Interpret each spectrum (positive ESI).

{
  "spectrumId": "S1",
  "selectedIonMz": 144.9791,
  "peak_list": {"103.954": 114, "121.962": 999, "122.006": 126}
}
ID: Likely inorganic or metal-containing ion. A better scan would help confirm this. Estimated probability 0.63. It comes off at 501 s.

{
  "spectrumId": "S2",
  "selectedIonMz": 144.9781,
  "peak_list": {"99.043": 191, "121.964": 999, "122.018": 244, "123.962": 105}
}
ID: Likely inorganic or metal-containing ion. A better scan would help confirm this. Estimated probability 0.77. It comes off at 492 s.

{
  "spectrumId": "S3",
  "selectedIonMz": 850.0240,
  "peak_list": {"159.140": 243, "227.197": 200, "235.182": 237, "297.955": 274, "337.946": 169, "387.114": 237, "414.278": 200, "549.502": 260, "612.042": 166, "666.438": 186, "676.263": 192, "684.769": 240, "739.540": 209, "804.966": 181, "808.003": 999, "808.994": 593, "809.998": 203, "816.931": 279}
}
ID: Mass differences fit C2H7N to 804.966. Small ions: 159.140 C9H19O2+. It comes off at 524 s.

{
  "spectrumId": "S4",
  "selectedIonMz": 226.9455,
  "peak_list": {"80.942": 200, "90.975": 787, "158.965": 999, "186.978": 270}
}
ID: Likely inorganic or metal-containing ion. Estimated probability 0.80. It comes off at 585 s.

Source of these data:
Sample origin: Homo sapiens
Mass spectrometer: maXis
Study design: Skin swabs from healthy women were analysed by LC-MS/MS to study chemical changes on facial skin relevant to a beauty product. Samples come from several skin sites (A and B series, sites 01-03) across panelists and plates, with blanks and a reference personal care product.
Method: C18 reverse phase, ESI positive, maXis
Material: facial skin swab
Extract: ethanol-water 1:1
Clinical group: healthy
Title: Shiseido skin samples
